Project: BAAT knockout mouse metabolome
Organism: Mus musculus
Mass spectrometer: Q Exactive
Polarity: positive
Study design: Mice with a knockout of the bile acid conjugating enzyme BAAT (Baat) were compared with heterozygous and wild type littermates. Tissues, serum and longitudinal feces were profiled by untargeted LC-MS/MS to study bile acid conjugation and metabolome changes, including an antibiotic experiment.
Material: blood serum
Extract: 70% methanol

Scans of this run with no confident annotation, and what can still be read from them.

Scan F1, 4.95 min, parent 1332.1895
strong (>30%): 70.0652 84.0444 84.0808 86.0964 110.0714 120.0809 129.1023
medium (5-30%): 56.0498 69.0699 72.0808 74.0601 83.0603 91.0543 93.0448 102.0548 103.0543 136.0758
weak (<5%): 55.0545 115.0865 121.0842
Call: Low-mass fragments fit 136.0758 C8H10NO+, 129.1023 C6H13N2O+, 120.0809 C8H10N+, 110.0714 C5H8N3+, 103.0543 C8H7+, 102.0548 C4H8NO2+, 93.0448 C5H5N2+, 91.0543 C7H7+, 86.0964 C5H12N+, 84.0808 C5H10N+, 84.0444 C4H6NO+, 83.0603 C4H7N2+, 74.0601 C3H8NO+, 72.0808 C4H10N+, 70.0652 C4H8N+, 69.0699 C5H9+, 56.0498 C3H6N+.

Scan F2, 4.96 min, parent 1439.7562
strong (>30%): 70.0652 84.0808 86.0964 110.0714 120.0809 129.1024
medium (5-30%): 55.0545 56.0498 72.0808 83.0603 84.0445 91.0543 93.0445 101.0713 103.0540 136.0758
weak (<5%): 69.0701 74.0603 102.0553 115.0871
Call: Low-mass fragments fit 136.0758 C8H10NO+, 129.1024 C6H13N2O+, 120.0809 C8H10N+, 110.0714 C5H8N3+, 103.0540 C8H7+, 101.0713 C4H9N2O+, 93.0445 C5H5N2+, 91.0543 C7H7+, 86.0964 C5H12N+, 84.0808 C5H10N+, 84.0445 C4H6NO+, 83.0603 C4H7N2+, 72.0808 C4H10N+, 70.0652 C4H8N+, 56.0498 C3H6N+, 55.0545 C4H7+.

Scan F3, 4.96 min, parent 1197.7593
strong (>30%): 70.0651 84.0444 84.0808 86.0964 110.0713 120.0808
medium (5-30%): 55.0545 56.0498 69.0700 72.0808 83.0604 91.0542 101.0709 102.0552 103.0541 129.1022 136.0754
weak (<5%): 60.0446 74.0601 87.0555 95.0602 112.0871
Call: Low-mass fragments fit 136.0754 C8H10NO+, 129.1022 C6H13N2O+, 120.0808 C8H10N+, 110.0713 C5H8N3+, 103.0541 C8H7+, 102.0552 C4H8NO2+, 101.0709 C4H9N2O+, 91.0542 C7H7+, 86.0964 C5H12N+, 84.0808 C5H10N+, 84.0444 C4H6NO+, 83.0604 C4H7N2+, 72.0808 C4H10N+, 70.0651 C4H8N+, 69.0700 C5H9+, 56.0498 C3H6N+, 55.0545 C4H7+.

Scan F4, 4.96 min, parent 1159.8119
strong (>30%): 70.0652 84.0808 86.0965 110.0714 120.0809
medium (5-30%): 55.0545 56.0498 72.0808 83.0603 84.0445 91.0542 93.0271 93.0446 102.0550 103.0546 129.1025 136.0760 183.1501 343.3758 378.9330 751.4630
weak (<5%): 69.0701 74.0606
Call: Low-mass fragments fit 136.0760 C8H10NO+, 129.1025 C6H13N2O+, 120.0809 C8H10N+, 110.0714 C5H8N3+, 103.0546 C8H7+, 102.0550 C4H8NO2+, 93.0446 C5H5N2+, 91.0542 C7H7+, 86.0965 C5H12N+, 84.0808 C5H10N+, 84.0445 C4H6NO+, 83.0603 C4H7N2+, 72.0808 C4H10N+, 70.0652 C4H8N+, 56.0498 C3H6N+, 55.0545 C4H7+.

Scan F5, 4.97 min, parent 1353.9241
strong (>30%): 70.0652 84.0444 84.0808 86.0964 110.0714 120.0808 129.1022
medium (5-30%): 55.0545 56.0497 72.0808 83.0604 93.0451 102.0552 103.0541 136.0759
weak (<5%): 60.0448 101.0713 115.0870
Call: Low-mass fragments fit 136.0759 C8H10NO+, 129.1022 C6H13N2O+, 120.0808 C8H10N+, 110.0714 C5H8N3+, 103.0541 C8H7+, 102.0552 C4H8NO2+, 93.0451 C5H5N2+, 86.0964 C5H12N+, 84.0808 C5H10N+, 84.0444 C4H6NO+, 83.0604 C4H7N2+, 72.0808 C4H10N+, 70.0652 C4H8N+, 56.0497 C3H6N+, 55.0545 C4H7+.

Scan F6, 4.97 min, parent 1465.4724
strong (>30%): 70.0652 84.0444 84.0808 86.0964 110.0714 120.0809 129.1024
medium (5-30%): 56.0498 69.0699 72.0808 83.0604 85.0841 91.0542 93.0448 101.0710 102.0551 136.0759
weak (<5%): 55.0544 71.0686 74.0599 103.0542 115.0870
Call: Low-mass fragments fit 136.0759 C8H10NO+, 129.1024 C6H13N2O+, 120.0809 C8H10N+, 110.0714 C5H8N3+, 102.0551 C4H8NO2+, 101.0710 C4H9N2O+, 93.0448 C5H5N2+, 91.0542 C7H7+, 86.0964 C5H12N+, 84.0808 C5H10N+, 84.0444 C4H6NO+, 83.0604 C4H7N2+, 72.0808 C4H10N+, 70.0652 C4H8N+, 69.0699 C5H9+, 56.0498 C3H6N+.

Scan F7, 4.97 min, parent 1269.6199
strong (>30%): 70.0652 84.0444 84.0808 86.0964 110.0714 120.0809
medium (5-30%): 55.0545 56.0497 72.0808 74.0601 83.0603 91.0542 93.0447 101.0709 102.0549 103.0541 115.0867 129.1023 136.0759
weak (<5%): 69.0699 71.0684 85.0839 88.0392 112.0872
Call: Low-mass fragments fit 136.0759 C8H10NO+, 129.1023 C6H13N2O+, 120.0809 C8H10N+, 115.0867 C5H11N2O+, 110.0714 C5H8N3+, 103.0541 C8H7+, 102.0549 C4H8NO2+, 101.0709 C4H9N2O+, 93.0447 C5H5N2+, 91.0542 C7H7+, 86.0964 C5H12N+, 84.0808 C5H10N+, 84.0444 C4H6NO+, 83.0603 C4H7N2+, 74.0601 C3H8NO+, 72.0808 C4H10N+, 70.0652 C4H8N+, 56.0497 C3H6N+, 55.0545 C4H7+.

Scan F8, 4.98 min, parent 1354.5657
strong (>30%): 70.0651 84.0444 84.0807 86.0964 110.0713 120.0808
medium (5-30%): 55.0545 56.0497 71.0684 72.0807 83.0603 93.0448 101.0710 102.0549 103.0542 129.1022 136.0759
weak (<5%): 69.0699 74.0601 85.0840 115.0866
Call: Low-mass fragments fit 136.0759 C8H10NO+, 129.1022 C6H13N2O+, 120.0808 C8H10N+, 110.0713 C5H8N3+, 103.0542 C8H7+, 102.0549 C4H8NO2+, 101.0710 C4H9N2O+, 93.0448 C5H5N2+, 86.0964 C5H12N+, 84.0807 C5H10N+, 84.0444 C4H6NO+, 83.0603 C4H7N2+, 72.0807 C4H10N+, 70.0651 C4H8N+, 56.0497 C3H6N+, 55.0545 C4H7+.

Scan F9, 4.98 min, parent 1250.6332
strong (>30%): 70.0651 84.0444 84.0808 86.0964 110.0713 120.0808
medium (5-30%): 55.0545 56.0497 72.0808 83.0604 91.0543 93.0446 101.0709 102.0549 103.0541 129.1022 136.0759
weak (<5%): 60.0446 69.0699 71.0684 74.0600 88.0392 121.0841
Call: Low-mass fragments fit 136.0759 C8H10NO+, 129.1022 C6H13N2O+, 120.0808 C8H10N+, 110.0713 C5H8N3+, 103.0541 C8H7+, 102.0549 C4H8NO2+, 101.0709 C4H9N2O+, 93.0446 C5H5N2+, 91.0543 C7H7+, 86.0964 C5H12N+, 84.0808 C5H10N+, 84.0444 C4H6NO+, 83.0604 C4H7N2+, 72.0808 C4H10N+, 70.0651 C4H8N+, 56.0497 C3H6N+, 55.0545 C4H7+.

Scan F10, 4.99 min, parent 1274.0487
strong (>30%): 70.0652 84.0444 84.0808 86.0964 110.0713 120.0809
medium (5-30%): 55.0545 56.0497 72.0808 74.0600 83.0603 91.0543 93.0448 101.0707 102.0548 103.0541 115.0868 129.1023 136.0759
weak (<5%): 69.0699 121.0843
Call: Low-mass fragments fit 136.0759 C8H10NO+, 129.1023 C6H13N2O+, 120.0809 C8H10N+, 115.0868 C5H11N2O+, 110.0713 C5H8N3+, 103.0541 C8H7+, 102.0548 C4H8NO2+, 101.0707 C4H9N2O+, 93.0448 C5H5N2+, 91.0543 C7H7+, 86.0964 C5H12N+, 84.0808 C5H10N+, 84.0444 C4H6NO+, 83.0603 C4H7N2+, 74.0600 C3H8NO+, 72.0808 C4H10N+, 70.0652 C4H8N+, 56.0497 C3H6N+, 55.0545 C4H7+.

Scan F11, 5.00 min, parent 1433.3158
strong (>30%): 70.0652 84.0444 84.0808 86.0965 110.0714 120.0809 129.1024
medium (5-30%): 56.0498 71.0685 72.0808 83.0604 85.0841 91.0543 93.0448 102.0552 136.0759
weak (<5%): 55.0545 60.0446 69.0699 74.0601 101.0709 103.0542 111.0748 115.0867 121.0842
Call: Low-mass fragments fit 136.0759 C8H10NO+, 129.1024 C6H13N2O+, 120.0809 C8H10N+, 110.0714 C5H8N3+, 102.0552 C4H8NO2+, 93.0448 C5H5N2+, 91.0543 C7H7+, 86.0965 C5H12N+, 84.0808 C5H10N+, 84.0444 C4H6NO+, 83.0604 C4H7N2+, 72.0808 C4H10N+, 70.0652 C4H8N+, 56.0498 C3H6N+.

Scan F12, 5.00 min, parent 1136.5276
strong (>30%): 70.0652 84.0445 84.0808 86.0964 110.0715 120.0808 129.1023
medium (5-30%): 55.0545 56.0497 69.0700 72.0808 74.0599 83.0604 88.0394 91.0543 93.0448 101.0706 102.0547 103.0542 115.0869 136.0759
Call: Low-mass fragments fit 136.0759 C8H10NO+, 129.1023 C6H13N2O+, 120.0808 C8H10N+, 115.0869 C5H11N2O+, 110.0715 C5H8N3+, 103.0542 C8H7+, 102.0547 C4H8NO2+, 101.0706 C4H9N2O+, 93.0448 C5H5N2+, 91.0543 C7H7+, 88.0394 C3H6NO2+, 86.0964 C5H12N+, 84.0808 C5H10N+, 84.0445 C4H6NO+, 83.0604 C4H7N2+, 74.0599 C3H8NO+, 72.0808 C4H10N+, 70.0652 C4H8N+, 69.0700 C5H9+, 56.0497 C3H6N+, 55.0545 C4H7+.

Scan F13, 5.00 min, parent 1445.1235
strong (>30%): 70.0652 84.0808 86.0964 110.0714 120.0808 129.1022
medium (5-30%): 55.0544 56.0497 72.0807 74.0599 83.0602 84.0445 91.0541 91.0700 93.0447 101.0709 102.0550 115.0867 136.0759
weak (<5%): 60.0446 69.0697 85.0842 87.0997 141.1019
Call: Low-mass fragments fit 136.0759 C8H10NO+, 129.1022 C6H13N2O+, 120.0808 C8H10N+, 115.0867 C5H11N2O+, 110.0714 C5H8N3+, 102.0550 C4H8NO2+, 101.0709 C4H9N2O+, 93.0447 C5H5N2+, 91.0541 C7H7+, 86.0964 C5H12N+, 84.0808 C5H10N+, 84.0445 C4H6NO+, 83.0602 C4H7N2+, 74.0599 C3H8NO+, 72.0807 C4H10N+, 70.0652 C4H8N+, 56.0497 C3H6N+, 55.0544 C4H7+.

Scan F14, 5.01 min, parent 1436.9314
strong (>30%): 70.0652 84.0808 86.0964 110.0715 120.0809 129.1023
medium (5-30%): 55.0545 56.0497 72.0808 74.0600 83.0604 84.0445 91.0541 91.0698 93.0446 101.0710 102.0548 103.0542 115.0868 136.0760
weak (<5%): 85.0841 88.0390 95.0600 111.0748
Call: Low-mass fragments fit 136.0760 C8H10NO+, 129.1023 C6H13N2O+, 120.0809 C8H10N+, 115.0868 C5H11N2O+, 110.0715 C5H8N3+, 103.0542 C8H7+, 102.0548 C4H8NO2+, 101.0710 C4H9N2O+, 93.0446 C5H5N2+, 91.0541 C7H7+, 86.0964 C5H12N+, 84.0808 C5H10N+, 84.0445 C4H6NO+, 83.0604 C4H7N2+, 74.0600 C3H8NO+, 72.0808 C4H10N+, 70.0652 C4H8N+, 56.0497 C3H6N+, 55.0545 C4H7+.

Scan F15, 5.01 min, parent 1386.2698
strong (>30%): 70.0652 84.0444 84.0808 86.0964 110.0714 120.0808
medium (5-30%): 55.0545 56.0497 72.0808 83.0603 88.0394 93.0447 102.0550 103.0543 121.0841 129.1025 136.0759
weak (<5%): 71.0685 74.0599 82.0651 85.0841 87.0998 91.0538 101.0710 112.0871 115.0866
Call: Low-mass fragments fit 136.0759 C8H10NO+, 129.1025 C6H13N2O+, 120.0808 C8H10N+, 110.0714 C5H8N3+, 103.0543 C8H7+, 102.0550 C4H8NO2+, 93.0447 C5H5N2+, 88.0394 C3H6NO2+, 86.0964 C5H12N+, 84.0808 C5H10N+, 84.0444 C4H6NO+, 83.0603 C4H7N2+, 72.0808 C4H10N+, 70.0652 C4H8N+, 56.0497 C3H6N+, 55.0545 C4H7+.

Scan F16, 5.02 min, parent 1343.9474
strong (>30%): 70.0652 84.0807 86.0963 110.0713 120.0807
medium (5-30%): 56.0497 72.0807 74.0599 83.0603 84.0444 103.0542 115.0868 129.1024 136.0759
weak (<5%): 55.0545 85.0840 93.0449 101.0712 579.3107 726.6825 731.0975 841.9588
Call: Low-mass fragments fit 136.0759 C8H10NO+, 129.1024 C6H13N2O+, 120.0807 C8H10N+, 115.0868 C5H11N2O+, 110.0713 C5H8N3+, 103.0542 C8H7+, 86.0963 C5H12N+, 84.0807 C5H10N+, 84.0444 C4H6NO+, 83.0603 C4H7N2+, 74.0599 C3H8NO+, 72.0807 C4H10N+, 70.0652 C4H8N+, 56.0497 C3H6N+.
